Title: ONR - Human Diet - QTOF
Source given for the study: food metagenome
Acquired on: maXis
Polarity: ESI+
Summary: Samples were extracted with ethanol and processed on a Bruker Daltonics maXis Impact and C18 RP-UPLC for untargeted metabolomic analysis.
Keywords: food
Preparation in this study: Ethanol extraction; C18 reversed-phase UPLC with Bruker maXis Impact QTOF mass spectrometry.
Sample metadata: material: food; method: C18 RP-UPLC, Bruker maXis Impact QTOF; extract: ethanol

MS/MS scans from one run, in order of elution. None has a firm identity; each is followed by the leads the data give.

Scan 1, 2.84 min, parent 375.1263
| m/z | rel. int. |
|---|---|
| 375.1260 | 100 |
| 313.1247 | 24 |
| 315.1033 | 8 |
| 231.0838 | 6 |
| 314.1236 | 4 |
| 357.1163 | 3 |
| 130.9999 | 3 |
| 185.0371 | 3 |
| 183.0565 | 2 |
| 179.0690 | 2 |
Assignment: Best ion formula, uncertain: C14H24NaO10+. A better scan would help confirm this.

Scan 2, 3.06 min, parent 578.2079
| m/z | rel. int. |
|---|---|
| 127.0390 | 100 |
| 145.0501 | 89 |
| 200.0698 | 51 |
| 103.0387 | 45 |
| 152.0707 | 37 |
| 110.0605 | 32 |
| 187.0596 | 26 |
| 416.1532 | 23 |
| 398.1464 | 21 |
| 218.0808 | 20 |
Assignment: Assigned ions: 145.0501 C6H9O4+, 127.0390 C6H7O3+, 103.0387 C4H7O3+. C24H36NO15+; most likely C24H35NO15 as [M+H]+. No structure assigned. Class: Saccharolipids. Estimated probability 0.89.

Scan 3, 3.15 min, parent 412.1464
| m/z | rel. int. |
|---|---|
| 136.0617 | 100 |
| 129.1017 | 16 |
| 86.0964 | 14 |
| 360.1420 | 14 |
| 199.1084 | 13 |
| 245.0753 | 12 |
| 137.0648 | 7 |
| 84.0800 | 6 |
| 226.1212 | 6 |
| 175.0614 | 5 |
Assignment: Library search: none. No confident formula. Fragments with one fitting formula: 136.0617 C5H6N5+, 86.0964 C5H12N+. Often a marker: 136.0617 (protonated adenine); isomers are possible.

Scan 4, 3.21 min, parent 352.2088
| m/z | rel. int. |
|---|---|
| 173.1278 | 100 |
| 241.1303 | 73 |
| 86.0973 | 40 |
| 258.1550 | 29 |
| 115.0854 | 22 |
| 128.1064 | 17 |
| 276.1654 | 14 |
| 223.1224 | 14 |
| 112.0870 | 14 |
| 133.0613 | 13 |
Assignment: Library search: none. No confident formula. Fragments with one fitting formula: 112.0870 C5H10N3+.

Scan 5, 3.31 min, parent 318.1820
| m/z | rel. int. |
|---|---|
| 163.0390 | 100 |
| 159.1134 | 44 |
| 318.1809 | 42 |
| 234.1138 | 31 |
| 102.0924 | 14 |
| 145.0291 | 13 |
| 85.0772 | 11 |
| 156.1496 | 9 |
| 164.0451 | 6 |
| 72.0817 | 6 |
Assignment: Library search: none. No confident formula. Fragments with one fitting formula: 159.1134 C7H15N2O2+, 156.1496 C8H18N3+.

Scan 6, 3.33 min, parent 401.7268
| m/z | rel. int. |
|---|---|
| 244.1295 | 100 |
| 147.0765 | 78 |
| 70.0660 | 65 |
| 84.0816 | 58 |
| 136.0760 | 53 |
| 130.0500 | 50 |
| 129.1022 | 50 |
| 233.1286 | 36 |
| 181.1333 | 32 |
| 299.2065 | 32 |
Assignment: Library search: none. No confident formula. Fragments with one fitting formula: 147.0765 C5H11N2O3+, 136.0760 C8H10NO+, 130.0500 C5H8NO3+, 129.1022 C6H13N2O+. Often a marker: 136.0760 (tyrosine immonium); isomers are possible.

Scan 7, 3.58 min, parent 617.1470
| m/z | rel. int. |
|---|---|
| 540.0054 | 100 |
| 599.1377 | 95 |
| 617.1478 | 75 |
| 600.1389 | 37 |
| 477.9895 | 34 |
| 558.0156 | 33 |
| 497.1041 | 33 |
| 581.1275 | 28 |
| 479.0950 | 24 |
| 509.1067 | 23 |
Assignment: Assigned ions: 599.1377 C27H28NaO14+, 479.0950 C23H20NaO10+. Ion formula C27H30NaO15+; adduct and structure open.

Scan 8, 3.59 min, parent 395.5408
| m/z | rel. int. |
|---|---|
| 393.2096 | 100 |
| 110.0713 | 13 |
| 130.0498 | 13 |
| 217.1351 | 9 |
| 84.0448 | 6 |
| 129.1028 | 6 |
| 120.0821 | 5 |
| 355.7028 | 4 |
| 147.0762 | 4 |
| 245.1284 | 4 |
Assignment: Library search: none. No confident formula. Fragments with one fitting formula: 130.0498 C5H8NO3+, 129.1028 C6H13N2O+, 110.0713 C5H8N3+, 84.0448 C4H6NO+.

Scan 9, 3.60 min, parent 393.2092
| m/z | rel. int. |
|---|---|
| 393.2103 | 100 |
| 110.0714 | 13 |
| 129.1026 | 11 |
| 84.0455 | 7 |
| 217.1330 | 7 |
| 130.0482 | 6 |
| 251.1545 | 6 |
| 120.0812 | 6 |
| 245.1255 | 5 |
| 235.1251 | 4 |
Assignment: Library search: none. No confident formula. Fragments with one fitting formula: 129.1026 C6H13N2O+, 120.0812 C8H10N+, 110.0714 C5H8N3+. Often a marker: 120.0812 (phenylalanine immonium), 110.0714 (histidine immonium); isomers are possible.

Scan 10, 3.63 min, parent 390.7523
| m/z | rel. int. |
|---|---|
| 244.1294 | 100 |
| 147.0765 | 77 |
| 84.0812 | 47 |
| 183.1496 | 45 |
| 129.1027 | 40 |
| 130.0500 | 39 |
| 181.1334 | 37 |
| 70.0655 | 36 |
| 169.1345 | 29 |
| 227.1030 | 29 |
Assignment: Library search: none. No confident formula. Fragments with one fitting formula: 147.0765 C5H11N2O3+, 130.0500 C5H8NO3+, 129.1027 C6H13N2O+, 84.0812 C5H10N+, 70.0655 C4H8N+. Often a marker: 84.0812 (lysine or pipecolate immonium), 70.0655 (proline immonium); isomers are possible.

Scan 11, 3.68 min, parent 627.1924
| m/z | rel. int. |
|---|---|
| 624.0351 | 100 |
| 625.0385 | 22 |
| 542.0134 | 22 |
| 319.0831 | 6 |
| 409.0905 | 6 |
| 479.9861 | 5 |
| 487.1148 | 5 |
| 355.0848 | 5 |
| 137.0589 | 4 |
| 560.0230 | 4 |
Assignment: Ion formula C28H35O16+; adduct and structure open. A better scan would help confirm this. Much of the strong signal is not assigned to this ion.

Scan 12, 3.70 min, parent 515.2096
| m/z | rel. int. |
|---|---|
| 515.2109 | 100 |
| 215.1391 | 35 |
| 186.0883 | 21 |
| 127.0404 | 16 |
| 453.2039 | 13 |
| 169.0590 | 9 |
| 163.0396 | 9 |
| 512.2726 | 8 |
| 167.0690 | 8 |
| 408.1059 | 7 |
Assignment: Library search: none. No confident formula.

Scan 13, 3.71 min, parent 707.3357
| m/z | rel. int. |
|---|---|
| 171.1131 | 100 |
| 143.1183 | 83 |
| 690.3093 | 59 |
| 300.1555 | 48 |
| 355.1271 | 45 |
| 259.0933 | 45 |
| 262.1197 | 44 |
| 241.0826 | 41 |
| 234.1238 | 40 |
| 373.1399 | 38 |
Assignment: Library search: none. Tentative formulas, best first: C30H51N4O15+ (score 0.60, explains 84%). Under C30H51N4O15+: peaks explained: 171.1131 C8H15N2O2+, 143.1183 C7H15N2O+. Losses from the precursor: NH3 to 690.3093.

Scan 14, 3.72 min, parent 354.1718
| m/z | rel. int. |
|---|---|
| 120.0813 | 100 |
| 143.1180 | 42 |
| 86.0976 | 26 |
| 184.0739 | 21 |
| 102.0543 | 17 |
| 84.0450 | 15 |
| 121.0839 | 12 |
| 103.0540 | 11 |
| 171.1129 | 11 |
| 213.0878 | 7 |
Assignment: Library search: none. No confident formula. Fragments with one fitting formula: 143.1180 C7H15N2O+, 120.0813 C8H10N+, 103.0540 C8H7+, 84.0450 C4H6NO+. Often a marker: 120.0813 (phenylalanine immonium), 84.0450 (glutamate or glutamine fragment); isomers are possible.

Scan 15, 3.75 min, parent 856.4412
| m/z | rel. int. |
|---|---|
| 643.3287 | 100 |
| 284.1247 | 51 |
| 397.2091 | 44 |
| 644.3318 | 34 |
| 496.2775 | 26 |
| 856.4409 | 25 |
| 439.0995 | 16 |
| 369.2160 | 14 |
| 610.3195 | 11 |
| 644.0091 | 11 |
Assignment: Fragment formulas: 369.2160 C18H25N8O+, 284.1247 C12H18N3O5+. C37H62N9O14+; most likely C37H61N9O14 as [M+H]+. No structure assigned. Estimated probability 0.84.
Possible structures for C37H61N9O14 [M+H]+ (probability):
- CCC(C)C(NC(=O)C(CCC(=O)O)NC(=O)CNC(=O)C1CCCN1C(=O)C(NC(=O)C(N)CC(N)=O)C(C)C)C(=O)NC(C(=O)NC(CCC(=O)O)C(=O)O)C(C)C (in silico) 7%
- CC(C)CC(NC(=O)C(CCC(=O)O)NC(=O)CNC(=O)C1CCCN1C(=O)C(NC(=O)C(N)CC(N)=O)C(C)C)C(=O)NC(C(=O)NC(CCC(=O)O)C(=O)O)C(C)C (in silico) 4%
- none of these 89%

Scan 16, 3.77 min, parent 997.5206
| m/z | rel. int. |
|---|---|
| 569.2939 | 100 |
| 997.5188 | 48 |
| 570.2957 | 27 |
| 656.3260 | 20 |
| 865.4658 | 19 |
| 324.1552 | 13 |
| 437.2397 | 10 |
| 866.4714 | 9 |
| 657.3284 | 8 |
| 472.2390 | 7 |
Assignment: Best ion formula, uncertain: C42H74N10NaO16+. This ion alone may not settle the call. Estimated probability 0.56.

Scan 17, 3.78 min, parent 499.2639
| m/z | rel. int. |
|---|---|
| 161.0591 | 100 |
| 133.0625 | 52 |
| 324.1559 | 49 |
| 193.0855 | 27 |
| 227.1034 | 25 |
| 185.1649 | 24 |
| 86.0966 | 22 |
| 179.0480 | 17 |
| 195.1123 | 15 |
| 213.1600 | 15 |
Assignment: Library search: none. No confident formula. Fragments with one fitting formula: 86.0966 C5H12N+. Often a marker: 86.0966 (leucine or isoleucine immonium); isomers are possible.

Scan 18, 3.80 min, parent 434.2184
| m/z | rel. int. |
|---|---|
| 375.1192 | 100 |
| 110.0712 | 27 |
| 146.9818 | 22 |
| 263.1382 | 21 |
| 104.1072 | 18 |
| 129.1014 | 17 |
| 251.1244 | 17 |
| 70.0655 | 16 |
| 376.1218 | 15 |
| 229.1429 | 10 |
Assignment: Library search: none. No confident formula. Fragments with one fitting formula: 110.0712 C5H8N3+, 104.1072 C5H14NO+, 70.0655 C4H8N+. Often a marker: 110.0712 (histidine immonium), 104.1072 (choline), 70.0655 (proline immonium); isomers are possible.

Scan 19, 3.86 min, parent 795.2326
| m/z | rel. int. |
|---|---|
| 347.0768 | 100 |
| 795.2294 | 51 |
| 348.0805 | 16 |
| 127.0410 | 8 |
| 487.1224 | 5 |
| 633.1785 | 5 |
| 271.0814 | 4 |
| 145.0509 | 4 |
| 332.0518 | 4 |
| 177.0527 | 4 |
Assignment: Main product ions: 633.1785 C28H34NaO15+, 487.1224 C22H24NaO11+, 347.0768 C17H15O8+, 271.0814 C12H15O7+. Best ion formula, uncertain: C34H44NaO20+. Estimated probability 0.68.

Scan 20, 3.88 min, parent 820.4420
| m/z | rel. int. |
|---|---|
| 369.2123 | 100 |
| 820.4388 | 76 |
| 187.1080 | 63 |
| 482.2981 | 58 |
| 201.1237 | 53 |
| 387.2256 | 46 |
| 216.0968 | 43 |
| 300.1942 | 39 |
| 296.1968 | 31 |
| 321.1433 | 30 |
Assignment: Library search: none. No confident formula.

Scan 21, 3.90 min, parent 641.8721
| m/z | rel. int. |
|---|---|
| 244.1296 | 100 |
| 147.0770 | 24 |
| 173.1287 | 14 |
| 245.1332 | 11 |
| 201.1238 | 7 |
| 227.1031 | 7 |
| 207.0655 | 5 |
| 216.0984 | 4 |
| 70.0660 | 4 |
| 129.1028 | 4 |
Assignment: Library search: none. No confident formula. Fragments with one fitting formula: 173.1287 C8H17N2O2+, 147.0770 C5H11N2O3+.

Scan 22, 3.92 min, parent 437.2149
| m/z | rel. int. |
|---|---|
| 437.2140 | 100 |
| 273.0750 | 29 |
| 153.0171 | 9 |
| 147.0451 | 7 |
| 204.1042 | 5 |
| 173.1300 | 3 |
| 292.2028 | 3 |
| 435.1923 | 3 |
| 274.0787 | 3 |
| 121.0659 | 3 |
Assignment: Ion formula C21H34NaO8+; adduct and structure open. This ion alone may not settle the call.

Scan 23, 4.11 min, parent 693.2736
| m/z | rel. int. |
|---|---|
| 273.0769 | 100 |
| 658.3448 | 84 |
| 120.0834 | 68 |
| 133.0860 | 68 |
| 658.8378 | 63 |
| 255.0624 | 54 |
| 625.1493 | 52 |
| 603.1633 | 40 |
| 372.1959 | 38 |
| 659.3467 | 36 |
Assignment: Ion formula C32H46NaO15+; adduct and structure open. A better scan would help confirm this. Much of the strong signal is not assigned to this ion.

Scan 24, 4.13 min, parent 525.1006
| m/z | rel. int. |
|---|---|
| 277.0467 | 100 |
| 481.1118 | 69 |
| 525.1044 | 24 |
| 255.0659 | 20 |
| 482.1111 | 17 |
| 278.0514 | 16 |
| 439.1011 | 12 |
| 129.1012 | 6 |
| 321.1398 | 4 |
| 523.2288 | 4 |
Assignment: Peaks explained: 481.1118 C23H22NaO10+, 277.0467 C15H10NaO4+, 255.0659 C15H11O4+. [M+Na]+ of C24H22O12; probably Malonyldaidzin, O=C(O)CC(=O)OCC1OC(Oc2ccc3c(=O)c(-c4ccc(O)cc4)coc3c2)C(O)C(O)C1O or a near isomer. Estimated probability 0.82.
Possible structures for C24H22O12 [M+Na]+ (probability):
- Malonyldaidzin, O=C(O)CC(=O)OCC1OC(Oc2ccc3c(=O)c(-c4ccc(O)cc4)coc3c2)C(O)C(O)C1O 43%
- O=C(O)CC(=O)OCC1OC(Oc2cc(O)c3c(=O)c(-c4ccccc4)coc3c2)C(O)C(O)C1O 7%
- none of these 50%

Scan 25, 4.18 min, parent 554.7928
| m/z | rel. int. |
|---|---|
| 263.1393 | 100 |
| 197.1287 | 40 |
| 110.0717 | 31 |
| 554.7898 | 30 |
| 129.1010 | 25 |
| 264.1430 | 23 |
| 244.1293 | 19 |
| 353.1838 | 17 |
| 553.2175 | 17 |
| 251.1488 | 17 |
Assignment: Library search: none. No confident formula. Fragments with one fitting formula: 110.0717 C5H8N3+. Often a marker: 110.0717 (histidine immonium); isomers are possible.

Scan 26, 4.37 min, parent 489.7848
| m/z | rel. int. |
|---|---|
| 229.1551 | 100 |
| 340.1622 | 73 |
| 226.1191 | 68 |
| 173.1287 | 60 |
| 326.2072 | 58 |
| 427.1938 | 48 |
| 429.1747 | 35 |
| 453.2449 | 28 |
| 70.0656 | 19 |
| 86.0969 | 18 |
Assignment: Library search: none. No confident formula. Fragments with one fitting formula: 173.1287 C8H17N2O2+, 86.0969 C5H12N+, 70.0656 C4H8N+. Often a marker: 86.0969 (leucine or isoleucine immonium), 70.0656 (proline immonium); isomers are possible.

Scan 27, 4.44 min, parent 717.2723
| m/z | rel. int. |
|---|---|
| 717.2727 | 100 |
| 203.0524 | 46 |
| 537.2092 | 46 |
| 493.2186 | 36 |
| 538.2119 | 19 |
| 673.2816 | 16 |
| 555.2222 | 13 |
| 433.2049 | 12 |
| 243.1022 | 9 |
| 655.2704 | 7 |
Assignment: Main product ions: 537.2092 C28H34NaO9+, 433.2049 C18H34NaO10+, 243.1022 C15H15O3+, 203.0524 C6H12NaO6+. C34H46NaO15+; most likely C34H46O15 as [M+Na]+. No structure assigned. Estimated probability 0.87.
Possible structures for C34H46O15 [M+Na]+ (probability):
- Nomilin glucoside, CC(=O)OC1CC(=O)OC(C)(C)C2CC(=O)C3(C)C(CCC(C)(C(OC4OC(CO)C(O)C(O)C4O)c4ccoc4)C34OC4C(=O)O)C12C 27%
- none of these 73%

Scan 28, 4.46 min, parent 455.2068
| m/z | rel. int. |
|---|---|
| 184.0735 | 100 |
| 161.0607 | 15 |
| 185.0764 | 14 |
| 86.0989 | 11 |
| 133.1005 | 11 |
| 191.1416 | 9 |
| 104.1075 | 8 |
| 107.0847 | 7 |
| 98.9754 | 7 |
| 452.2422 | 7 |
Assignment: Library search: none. No confident formula. Fragments with one fitting formula: 104.1075 C5H14NO+.

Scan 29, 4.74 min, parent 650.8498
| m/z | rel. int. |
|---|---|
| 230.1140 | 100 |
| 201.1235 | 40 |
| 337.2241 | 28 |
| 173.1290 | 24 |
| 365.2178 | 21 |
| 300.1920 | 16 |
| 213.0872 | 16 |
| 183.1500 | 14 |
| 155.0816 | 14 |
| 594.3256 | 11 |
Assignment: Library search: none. No confident formula. Fragments with one fitting formula: 173.1290 C8H17N2O2+, 155.0816 C7H11N2O2+.

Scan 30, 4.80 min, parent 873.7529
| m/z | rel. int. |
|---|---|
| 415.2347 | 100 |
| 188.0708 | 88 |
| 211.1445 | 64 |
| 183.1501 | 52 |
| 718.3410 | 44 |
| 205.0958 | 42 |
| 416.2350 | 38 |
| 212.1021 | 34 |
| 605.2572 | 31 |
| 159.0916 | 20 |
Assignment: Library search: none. No confident formula. Fragments with one fitting formula: 159.0916 C10H11N2+. Often a marker: 159.0916 (tryptophan immonium); isomers are possible.

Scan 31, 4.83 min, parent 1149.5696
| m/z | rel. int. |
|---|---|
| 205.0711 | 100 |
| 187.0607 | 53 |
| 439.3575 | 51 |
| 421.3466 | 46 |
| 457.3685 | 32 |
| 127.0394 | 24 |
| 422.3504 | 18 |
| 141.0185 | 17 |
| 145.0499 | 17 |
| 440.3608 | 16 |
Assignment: Main product ions: 439.3575 C30H47O2+, 421.3466 C30H45O+, 205.0711 C8H13O6+, 187.0607 C8H11O5+. [M+H]+ of C55H88O25; a weak lead is CC(=O)OC1C(OC2OC(C)C(O)C(O)C2O)C(C)(C)CC2C3=CCC4C5(C)CCC(OC6OC(C(=O)O)C(O)C(OC7OC(CO)C(O)C7O)C6OC6OC(CO)C(O)C(O)C6O)C(C)(C)C5CCC4(C)C3(C)CC(O)C21CO or something close to it. Estimated probability 0.51.

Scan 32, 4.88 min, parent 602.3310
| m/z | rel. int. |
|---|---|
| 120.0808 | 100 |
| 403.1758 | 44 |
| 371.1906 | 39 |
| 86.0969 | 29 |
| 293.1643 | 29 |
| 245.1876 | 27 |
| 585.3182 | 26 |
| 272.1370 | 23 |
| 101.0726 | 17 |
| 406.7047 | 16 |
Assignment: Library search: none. No confident formula. Fragments with one fitting formula: 120.0808 C8H10N+, 86.0969 C5H12N+. Often a marker: 120.0808 (phenylalanine immonium), 86.0969 (leucine or isoleucine immonium); isomers are possible.

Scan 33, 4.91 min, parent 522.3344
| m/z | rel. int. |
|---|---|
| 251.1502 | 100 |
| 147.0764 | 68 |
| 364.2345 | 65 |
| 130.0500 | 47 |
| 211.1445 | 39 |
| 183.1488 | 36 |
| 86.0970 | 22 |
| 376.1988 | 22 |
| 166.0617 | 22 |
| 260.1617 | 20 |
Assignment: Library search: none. No confident formula. Fragments with one fitting formula: 147.0764 C5H11N2O3+, 130.0500 C5H8NO3+, 86.0970 C5H12N+. Often a marker: 86.0970 (leucine or isoleucine immonium); isomers are possible.

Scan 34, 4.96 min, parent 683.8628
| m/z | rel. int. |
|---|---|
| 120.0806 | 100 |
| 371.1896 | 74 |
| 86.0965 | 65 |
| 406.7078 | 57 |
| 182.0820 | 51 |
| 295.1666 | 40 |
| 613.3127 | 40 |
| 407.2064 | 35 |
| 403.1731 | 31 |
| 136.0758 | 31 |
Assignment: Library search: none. No confident formula. Fragments with one fitting formula: 136.0758 C8H10NO+, 120.0806 C8H10N+, 86.0965 C5H12N+. Often a marker: 136.0758 (tyrosine immonium), 120.0806 (phenylalanine immonium), 86.0965 (leucine or isoleucine immonium); isomers are possible.
